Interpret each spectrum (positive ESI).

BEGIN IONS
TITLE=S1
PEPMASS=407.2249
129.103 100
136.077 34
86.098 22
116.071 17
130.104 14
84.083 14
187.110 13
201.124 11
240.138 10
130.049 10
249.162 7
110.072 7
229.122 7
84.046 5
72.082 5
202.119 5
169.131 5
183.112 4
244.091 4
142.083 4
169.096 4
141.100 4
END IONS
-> Low-mass fragments fit 130.049 C5H8NO3+, 129.103 C6H13N2O+, 116.071 C5H10NO2+, 110.072 C5H8N3+, 72.082 C4H10N+. Elutes at 3.5 min.

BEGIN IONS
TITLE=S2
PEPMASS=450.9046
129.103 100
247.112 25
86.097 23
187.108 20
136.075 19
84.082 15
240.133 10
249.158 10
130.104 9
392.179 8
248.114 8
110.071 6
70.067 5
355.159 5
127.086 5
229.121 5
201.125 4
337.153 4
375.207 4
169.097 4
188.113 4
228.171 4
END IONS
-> Low-mass fragments fit 129.103 C6H13N2O+, 110.071 C5H8N3+, 86.097 C5H12N+. Commonly read as 86.097 (leucine or isoleucine immonium), though other structures fit. Elutes at 3.7 min.

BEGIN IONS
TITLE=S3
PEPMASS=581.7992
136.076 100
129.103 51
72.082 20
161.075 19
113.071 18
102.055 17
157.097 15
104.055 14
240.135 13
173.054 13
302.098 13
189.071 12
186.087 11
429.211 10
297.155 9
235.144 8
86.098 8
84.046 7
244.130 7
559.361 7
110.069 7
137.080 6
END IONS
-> Low-mass fragments fit 136.076 C8H10NO+, 113.071 C5H9N2O+, 102.055 C4H8NO2+. Commonly read as 136.076 (tyrosine immonium), though other structures fit. Elutes at 3.5 min.

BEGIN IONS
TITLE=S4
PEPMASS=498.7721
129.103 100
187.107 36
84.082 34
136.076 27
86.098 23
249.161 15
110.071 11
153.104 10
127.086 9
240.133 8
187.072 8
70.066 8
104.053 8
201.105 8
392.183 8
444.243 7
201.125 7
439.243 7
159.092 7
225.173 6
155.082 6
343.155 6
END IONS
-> Low-mass fragments fit 159.092 C10H11N2+, 155.082 C7H11N2O2+, 136.076 C8H10NO+, 129.103 C6H13N2O+, 110.071 C5H8N3+, 70.066 C4H8N+. Commonly read as 136.076 (tyrosine immonium), though other structures fit. Elutes at 3.6 min.

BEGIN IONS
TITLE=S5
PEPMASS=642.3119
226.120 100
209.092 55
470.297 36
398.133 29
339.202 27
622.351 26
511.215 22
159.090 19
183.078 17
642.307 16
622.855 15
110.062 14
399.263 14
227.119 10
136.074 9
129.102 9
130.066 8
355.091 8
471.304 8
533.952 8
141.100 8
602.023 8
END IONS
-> Unassigned. Elutes at 3.7 min.

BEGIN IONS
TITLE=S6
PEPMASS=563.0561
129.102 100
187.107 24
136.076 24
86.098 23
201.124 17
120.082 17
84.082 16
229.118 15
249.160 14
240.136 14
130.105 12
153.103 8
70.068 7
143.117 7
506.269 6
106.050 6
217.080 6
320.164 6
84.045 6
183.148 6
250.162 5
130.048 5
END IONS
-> Low-mass fragments fit 153.103 C8H13N2O+, 136.076 C8H10NO+, 120.082 C8H10N+, 106.050 C3H8NO3+. Commonly read as 136.076 (tyrosine immonium), 120.082 (phenylalanine immonium), though other structures fit. Elutes at 3.8 min.

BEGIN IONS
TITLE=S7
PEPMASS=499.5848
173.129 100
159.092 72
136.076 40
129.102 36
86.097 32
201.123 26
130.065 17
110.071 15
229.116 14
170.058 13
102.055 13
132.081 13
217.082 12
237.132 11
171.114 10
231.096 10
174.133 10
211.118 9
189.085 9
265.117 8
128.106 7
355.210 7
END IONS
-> Low-mass fragments fit 173.129 C8H17N2O2+, 159.092 C10H11N2+, 136.076 C8H10NO+, 132.081 C9H10N+, 130.065 C9H8N+, 129.102 C6H13N2O+, 102.055 C4H8NO2+, 86.097 C5H12N+. Commonly read as 159.092 (tryptophan immonium), 136.076 (tyrosine immonium), 130.065 (indole methylene), though other structures fit. Elutes at 3.8 min.

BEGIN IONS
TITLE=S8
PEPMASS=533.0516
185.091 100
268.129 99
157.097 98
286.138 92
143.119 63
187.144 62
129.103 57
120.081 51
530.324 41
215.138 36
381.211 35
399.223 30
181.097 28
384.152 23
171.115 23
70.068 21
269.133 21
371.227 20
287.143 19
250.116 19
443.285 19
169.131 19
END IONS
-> Low-mass fragments fit 143.119 C7H15N2O+, 129.103 C6H13N2O+, 120.081 C8H10N+. Commonly read as 120.081 (phenylalanine immonium), though other structures fit. Elutes at 3.8 min.

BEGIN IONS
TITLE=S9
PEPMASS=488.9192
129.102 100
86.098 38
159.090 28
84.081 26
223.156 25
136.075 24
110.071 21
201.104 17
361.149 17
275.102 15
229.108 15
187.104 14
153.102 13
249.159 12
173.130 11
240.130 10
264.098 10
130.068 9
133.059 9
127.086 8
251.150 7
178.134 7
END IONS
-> Low-mass fragments fit 110.071 C5H8N3+, 84.081 C5H10N+. Commonly read as 110.071 (histidine immonium), 84.081 (lysine or pipecolate immonium), though other structures fit. Elutes at 3.6 min.

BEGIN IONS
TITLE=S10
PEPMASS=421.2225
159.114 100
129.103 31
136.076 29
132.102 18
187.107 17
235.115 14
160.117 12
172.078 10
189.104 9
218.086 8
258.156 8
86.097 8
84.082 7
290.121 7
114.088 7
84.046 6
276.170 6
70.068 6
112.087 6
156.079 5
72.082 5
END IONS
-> Low-mass fragments fit 136.076 C8H10NO+, 112.087 C5H10N3+, 86.097 C5H12N+. Commonly read as 136.076 (tyrosine immonium), though other structures fit. Elutes at 3.5 min.

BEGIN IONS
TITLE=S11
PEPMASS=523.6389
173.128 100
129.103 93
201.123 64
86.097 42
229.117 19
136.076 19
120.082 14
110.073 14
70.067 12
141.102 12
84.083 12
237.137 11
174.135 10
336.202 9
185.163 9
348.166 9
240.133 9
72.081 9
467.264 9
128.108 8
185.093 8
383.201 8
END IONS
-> Low-mass fragments fit 174.135 C6H16N5O+, 136.076 C8H10NO+, 129.103 C6H13N2O+, 72.081 C4H10N+. Commonly read as 136.076 (tyrosine immonium), though other structures fit. Elutes at 3.7 min.

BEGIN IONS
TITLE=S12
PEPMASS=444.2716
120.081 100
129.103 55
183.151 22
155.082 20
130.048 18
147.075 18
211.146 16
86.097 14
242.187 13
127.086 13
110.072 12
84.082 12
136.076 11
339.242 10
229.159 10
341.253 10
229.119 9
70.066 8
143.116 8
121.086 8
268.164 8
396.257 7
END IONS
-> Low-mass fragments fit 155.082 C7H11N2O2+, 136.076 C8H10NO+, 129.103 C6H13N2O+, 120.081 C8H10N+, 110.072 C5H8N3+. Commonly read as 120.081 (phenylalanine immonium), though other structures fit. Elutes at 3.8 min.

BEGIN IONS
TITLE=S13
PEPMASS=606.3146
364.186 100 C18H26N3O5+
199.108 77 C9H15N2O3+
267.135 55 C13H19N2O4+
171.111 47
136.076 41 C8H10NO+
129.102 40 C6H13N2O+
215.141 39
365.190 22
346.178 17
102.056 15
268.137 14
243.137 13 C14H17N3O+•
86.098 11
200.112 11
70.068 10
101.071 10 C4H9N2O+
233.150 10 C10H21N2O4+
161.074 10
249.124 9 C13H17N2O3+
72.084 9
155.080 9
169.097 8 C8H13N2O2+
END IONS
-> Ion C29H44N5O9+, likely [M+H]+ of C29H43N5O9; structure open. Elutes at 3.8 min.
Ranked candidates for C29H43N5O9 [M+H]+: CCC(C)C(N)C(=O)NC(CCC(=O)O)C(=O)N1CCCC1C(=O)NC(C(=O)NC(Cc1ccccc1)C(=O)O)C(C)O (in silico) 0.12 | other 0.88

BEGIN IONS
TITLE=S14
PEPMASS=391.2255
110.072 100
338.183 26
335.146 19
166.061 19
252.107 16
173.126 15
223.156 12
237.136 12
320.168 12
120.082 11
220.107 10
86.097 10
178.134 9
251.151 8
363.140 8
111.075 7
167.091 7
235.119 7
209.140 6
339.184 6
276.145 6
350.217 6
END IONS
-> Low-mass fragments fit 120.082 C8H10N+, 86.097 C5H12N+. Elutes at 3.8 min.

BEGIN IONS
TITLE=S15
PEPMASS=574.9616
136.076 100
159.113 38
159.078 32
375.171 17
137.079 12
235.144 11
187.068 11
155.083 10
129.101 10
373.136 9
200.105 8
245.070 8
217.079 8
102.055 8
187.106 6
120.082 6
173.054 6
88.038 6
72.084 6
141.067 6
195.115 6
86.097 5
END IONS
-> Low-mass fragments fit 159.113 C7H15N2O2+, 136.076 C8H10NO+, 102.055 C4H8NO2+, 86.097 C5H12N+. Commonly read as 136.076 (tyrosine immonium), though other structures fit. Elutes at 3.5 min.

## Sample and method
Source given for the study: food metagenome
Instrument: maXis
Run details: setting: solid material, frozen; method: C18 reverse phase UHPLC, ESI positive, Bruker maXis impact HD; extract: ethanol-water (19:1); material: Shrimp_cooked_NS_as_to_cooking_method
Study: GFOP - Food - Beverage - Data set 1
